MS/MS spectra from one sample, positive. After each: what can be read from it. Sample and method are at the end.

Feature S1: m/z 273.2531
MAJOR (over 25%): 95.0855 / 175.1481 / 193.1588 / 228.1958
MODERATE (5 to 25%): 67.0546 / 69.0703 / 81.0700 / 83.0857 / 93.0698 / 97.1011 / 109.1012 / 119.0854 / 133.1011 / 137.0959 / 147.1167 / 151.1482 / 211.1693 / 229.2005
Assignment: Mass differences fit C2H7N to 228.1958. Low-mass fragments fit 97.1011 C7H13+, 83.0857 C6H11+, 69.0703 C5H9+, 67.0546 C5H7+. Formula: undetermined. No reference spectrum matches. tR 247 s.

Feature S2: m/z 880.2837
MAJOR (over 25%): 177.0546 [C10H9O3+]
MODERATE (5 to 25%): 109.0284 [C6H5O2+] / 127.0389 [C6H7O3+] / 145.0285 [C9H5O2+] / 169.0496 [C8H9O4+] / 178.0582 / 345.0976 [C18H17O7+]
MINOR (up to 5%): 303.0862 [C16H15O6+]
Assignment: Tentatively COc1cc(C=CC(=O)OCC2OC(COC(C)=O)(OC3OC(COC(C)=O)C(O)C(OC(C)=O)C3OC(C)=O)C(OC(=O)C=Cc3ccc(O)c(OC)c3)C2O)ccc1O or a related isomer (C40H46O21, [M+NH4]+). Class: Carboxylic acids and derivatives. tR 250 s.
Chance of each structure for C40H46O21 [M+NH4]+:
  COc1cc(C=CC(=O)OCC2OC(COC(C)=O)(OC3OC(COC(C)=O)C(OC(C)=O)C(O)C3OC(C)=O)C(OC(=O)C=Cc3ccc(O)c(OC)c3)C2O)ccc1O, p=0.30
  COc1cc(C=CC(=O)OCC2OC(COC(C)=O)(OC3OC(COC(C)=O)C(O)C(OC(C)=O)C3OC(C)=O)C(OC(=O)C=Cc3ccc(O)c(OC)c3)C2O)ccc1O, p=0.19
  COc1cc(C=CC(=O)OCC2OC(COC(C)=O)(OC3OC(COC(C)=O)C(OC(C)=O)C(OC(C)=O)C3O)C(OC(=O)C=Cc3ccc(O)c(OC)c3)C2O)ccc1O, p=0.09
  something else, p=0.42

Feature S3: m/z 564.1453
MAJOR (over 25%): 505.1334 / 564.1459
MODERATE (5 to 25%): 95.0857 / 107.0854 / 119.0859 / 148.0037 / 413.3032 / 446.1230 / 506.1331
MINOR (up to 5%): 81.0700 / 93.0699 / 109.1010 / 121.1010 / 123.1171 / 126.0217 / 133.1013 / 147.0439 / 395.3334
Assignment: Low-mass fragments fit 133.1013 C10H13+, 123.1171 C9H15+, 119.0859 C9H11+, 109.1010 C8H13+, 107.0854 C8H11+, 95.0857 C7H11+, 93.0699 C7H9+, 81.0700 C6H9+. Formula: undetermined. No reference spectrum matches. tR 248 s.

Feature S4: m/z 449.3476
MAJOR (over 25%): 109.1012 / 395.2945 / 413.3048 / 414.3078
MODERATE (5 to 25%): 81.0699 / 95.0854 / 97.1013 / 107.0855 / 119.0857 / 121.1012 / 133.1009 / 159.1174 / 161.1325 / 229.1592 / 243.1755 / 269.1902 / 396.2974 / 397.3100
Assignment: Low-mass fragments fit 161.1325 C12H17+, 159.1174 C12H15+, 133.1009 C10H13+, 119.0857 C9H11+, 109.1012 C8H13+, 107.0855 C8H11+, 97.1013 C7H13+, 95.0854 C7H11+, 81.0699 C6H9+. Formula: undetermined. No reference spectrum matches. tR 254 s.

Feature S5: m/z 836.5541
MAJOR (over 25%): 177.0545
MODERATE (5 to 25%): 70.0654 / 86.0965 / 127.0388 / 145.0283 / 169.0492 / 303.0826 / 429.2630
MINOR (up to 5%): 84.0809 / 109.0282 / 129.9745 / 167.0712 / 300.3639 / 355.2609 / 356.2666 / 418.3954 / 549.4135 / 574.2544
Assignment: Low-mass fragments fit 86.0965 C5H12N+, 70.0654 C4H8N+. Formula: undetermined. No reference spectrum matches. tR 235 s.

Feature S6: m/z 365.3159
MAJOR (over 25%): 72.0810 [C4H10N+] / 283.1686 / 348.2895 [C22H38NO2+ loss of NH3] / 365.3160 [C22H41N2O2+ precursor]
MODERATE (5 to 25%): 69.0701 [C5H9+] / 70.0654 [C4H8N+] / 81.0700 [C6H9+] / 93.0698 [C7H9+] / 95.0854 [C7H11+] / 109.1011 [C8H13+] / 119.0857 [C9H11+] / 121.1012 / 123.1167 [C9H15+] / 237.1636 / 257.1892 / 284.1717 / 329.1735 / 349.2942
Assignment: Tentatively the lipid FA 18:3;O amide of putrescine (C22H40N2O2, [M+H]+). tR 239 s.

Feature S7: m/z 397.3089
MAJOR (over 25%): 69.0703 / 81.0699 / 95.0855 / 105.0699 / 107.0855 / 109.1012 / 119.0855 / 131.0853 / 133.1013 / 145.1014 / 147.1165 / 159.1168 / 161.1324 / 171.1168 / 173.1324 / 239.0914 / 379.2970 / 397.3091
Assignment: Low-mass fragments fit 173.1324 C13H17+, 171.1168 C13H15+, 161.1324 C12H17+, 159.1168 C12H15+, 147.1165 C11H15+, 145.1014 C11H13+, 133.1013 C10H13+, 131.0853 C10H11+, 119.0855 C9H11+, 109.1012 C8H13+, 107.0855 C8H11+, 105.0699 C8H9+, 95.0855 C7H11+, 81.0699 C6H9+, 69.0703 C5H9+. Formula: undetermined. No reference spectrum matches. tR 249 s.

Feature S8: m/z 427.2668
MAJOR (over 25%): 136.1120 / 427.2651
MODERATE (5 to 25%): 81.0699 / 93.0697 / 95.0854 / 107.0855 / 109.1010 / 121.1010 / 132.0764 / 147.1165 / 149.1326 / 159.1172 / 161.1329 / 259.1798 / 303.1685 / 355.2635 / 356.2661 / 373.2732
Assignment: Low-mass fragments fit 161.1329 C12H17+, 159.1172 C12H15+, 149.1326 C11H17+, 147.1165 C11H15+, 136.1120 C9H14N+, 109.1010 C8H13+, 107.0855 C8H11+, 95.0854 C7H11+, 93.0697 C7H9+, 81.0699 C6H9+. Formula: undetermined. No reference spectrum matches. tR 238 s.

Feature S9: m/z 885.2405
MAJOR (over 25%): 145.0285 [C9H5O2+] / 177.0546 [C10H9O3+] / 199.0365 [C10H8NaO3+] / 343.0789 [C16H16NaO7+]
MODERATE (5 to 25%): 109.0285 [C6H5O2+] / 149.0209 [C6H6NaO3+] / 169.0491 [C8H9O4+] / 178.0578 / 329.0835 [C12H18NaO9+] / 344.0814 / 385.0913 / 885.2408 [C40H46NaO21+ precursor]
MINOR (up to 5%): 70.0654 / 86.0967 / 127.0388 / 200.0402 / 259.0571 / 579.1452
Assignment: Tentatively COc1cc(C=CC(=O)OCC2OC(COC(C)=O)(OC3OC(COC(C)=O)C(O)C(OC(C)=O)C3OC(C)=O)C(OC(=O)C=Cc3ccc(O)c(OC)c3)C2O)ccc1O or a related isomer (C40H46O21, [M+Na]+). Class: Carboxylic acids and derivatives. tR 249 s.
Chance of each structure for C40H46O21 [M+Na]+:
  COc1cc(C=CC(=O)OCC2OC(COC(C)=O)(OC3OC(COC(C)=O)C(OC(C)=O)C(O)C3OC(C)=O)C(OC(=O)C=Cc3ccc(O)c(OC)c3)C2O)ccc1O, p=0.30
  COc1cc(C=CC(=O)OCC2OC(COC(C)=O)(OC3OC(COC(C)=O)C(O)C(OC(C)=O)C3OC(C)=O)C(OC(=O)C=Cc3ccc(O)c(OC)c3)C2O)ccc1O, p=0.19
  COc1cc(C=CC(=O)OCC2OC(COC(C)=O)(OC3OC(COC(C)=O)C(OC(C)=O)C(OC(C)=O)C3O)C(OC(=O)C=Cc3ccc(O)c(OC)c3)C2O)ccc1O, p=0.12
  COc1cc(C=CC(=O)OCC2OC(CO)(OC3OC(COC(C)=O)C(OC(C)=O)C(OC(C)=O)C3OC(C)=O)C(OC(=O)C=Cc3ccc(O)c(OC)c3)C2O)ccc1O, p=0.06
  something else, p=0.33

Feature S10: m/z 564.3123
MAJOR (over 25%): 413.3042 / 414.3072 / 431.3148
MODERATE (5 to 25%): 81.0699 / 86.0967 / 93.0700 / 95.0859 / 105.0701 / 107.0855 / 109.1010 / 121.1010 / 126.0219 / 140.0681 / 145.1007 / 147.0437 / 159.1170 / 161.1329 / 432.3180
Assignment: Low-mass fragments fit 161.1329 C12H17+, 159.1170 C12H15+, 145.1007 C11H13+, 109.1010 C8H13+, 107.0855 C8H11+, 105.0701 C8H9+, 95.0859 C7H11+, 93.0700 C7H9+, 86.0967 C5H12N+, 81.0699 C6H9+. Formula: undetermined. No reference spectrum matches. tR 242 s.

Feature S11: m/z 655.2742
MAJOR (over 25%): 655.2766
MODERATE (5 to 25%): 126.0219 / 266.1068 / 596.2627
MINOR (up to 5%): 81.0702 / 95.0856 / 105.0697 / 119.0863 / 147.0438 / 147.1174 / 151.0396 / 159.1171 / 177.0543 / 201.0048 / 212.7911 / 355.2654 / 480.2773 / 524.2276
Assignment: Low-mass fragments fit 159.1171 C12H15+, 147.1174 C11H15+, 119.0863 C9H11+, 105.0697 C8H9+, 95.0856 C7H11+, 81.0702 C6H9+. Formula: undetermined. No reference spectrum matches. tR 253 s.

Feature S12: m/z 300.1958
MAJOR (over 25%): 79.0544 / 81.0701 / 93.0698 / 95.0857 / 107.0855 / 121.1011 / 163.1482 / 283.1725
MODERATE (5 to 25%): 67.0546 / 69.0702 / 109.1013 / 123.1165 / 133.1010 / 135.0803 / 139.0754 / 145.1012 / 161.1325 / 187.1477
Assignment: Formula candidates: C19H26NO2+ (score 0.89, explains 91%). Under C19H26NO2+: peaks explained: 187.1477 C14H19+, 163.1482 C12H19+, 161.1325 C12H17+, 145.1012 C11H13+, 139.0754 C8H11O2+, 135.0803 C9H11O+, 133.1010 C10H13+, 123.1165 C9H15+, 109.1013 C8H13+, 107.0855 C8H11+, 95.0857 C7H11+, 93.0698 C7H9+, 81.0701 C6H9+, 79.0544 C6H7+, 69.0702 C5H9+, 67.0546 C5H7+. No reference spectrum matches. tR 253 s.

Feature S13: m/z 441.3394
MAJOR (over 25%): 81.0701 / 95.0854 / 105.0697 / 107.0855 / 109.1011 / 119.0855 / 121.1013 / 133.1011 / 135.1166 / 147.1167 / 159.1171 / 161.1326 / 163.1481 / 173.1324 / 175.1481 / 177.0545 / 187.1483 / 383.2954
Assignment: Formula candidates: C26H49O3S+ (score 0.68, explains 100%). Under C26H49O3S+: fragment formulas: 383.2954 C23H43O2S+, 187.1483 C14H19+, 175.1481 C13H19+, 173.1324 C13H17+, 163.1481 C12H19+, 161.1326 C12H17+, 159.1171 C12H15+, 147.1167 C11H15+, 135.1166 C10H15+, 133.1011 C10H13+, 119.0855 C9H11+, 109.1011 C8H13+, 107.0855 C8H11+, 105.0697 C8H9+, 95.0854 C7H11+, 81.0701 C6H9+. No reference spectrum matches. tR 238 s.

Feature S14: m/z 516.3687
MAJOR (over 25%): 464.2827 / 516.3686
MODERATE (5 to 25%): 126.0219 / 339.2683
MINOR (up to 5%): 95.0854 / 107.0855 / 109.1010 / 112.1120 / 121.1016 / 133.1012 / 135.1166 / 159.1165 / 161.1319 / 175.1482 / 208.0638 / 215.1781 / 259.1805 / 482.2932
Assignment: Low-mass fragments fit 161.1319 C12H17+, 159.1165 C12H15+, 135.1166 C10H15+, 133.1012 C10H13+, 112.1120 C7H14N+, 109.1010 C8H13+, 107.0855 C8H11+, 95.0854 C7H11+. Formula: undetermined. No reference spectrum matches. tR 242 s.

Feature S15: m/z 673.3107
MAJOR (over 25%): 177.0547 [C10H9O3+] / 181.0735 [C10H10N2Na+] / 188.0681 [C9H11NNaO2+] / 227.0791 [C11H12N2NaO2+] / 326.1479 / 473.2159 / 474.2189 / 673.3073 [C37H42N6NaO5+ precursor]
MODERATE (5 to 25%): 54.0136 / 70.0655 [C4H8N+] / 86.0965 [C5H12N+] / 145.0271 / 147.0439 [C9H7O2+] / 327.1514 / 407.4201 / 483.5524 / 509.7911 / 654.8348
Assignment: Ion C37H42N6NaO5+, likely [M+Na]+ of C37H42N6O5; structure open. tR 247 s.

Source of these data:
Species: Mus musculus
Instrument: Q Exactive
Study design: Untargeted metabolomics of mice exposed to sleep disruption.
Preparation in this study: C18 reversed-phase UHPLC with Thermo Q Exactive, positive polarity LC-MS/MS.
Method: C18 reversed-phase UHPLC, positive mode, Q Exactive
Treatment: sleep disruption (group not specified)
Strain: C57BL/6N
Data set: ONR MouseStudy
Repository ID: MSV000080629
